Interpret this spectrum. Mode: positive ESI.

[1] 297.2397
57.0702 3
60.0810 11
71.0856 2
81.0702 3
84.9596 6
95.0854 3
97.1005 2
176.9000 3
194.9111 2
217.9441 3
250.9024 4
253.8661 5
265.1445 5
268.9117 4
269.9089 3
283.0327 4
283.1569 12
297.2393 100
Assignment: No annotation. Retention 15.4 min.

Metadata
Organism or sample type: Mus musculus
Instrument: Q Exactive HF
Material: pancreatic islets
Title: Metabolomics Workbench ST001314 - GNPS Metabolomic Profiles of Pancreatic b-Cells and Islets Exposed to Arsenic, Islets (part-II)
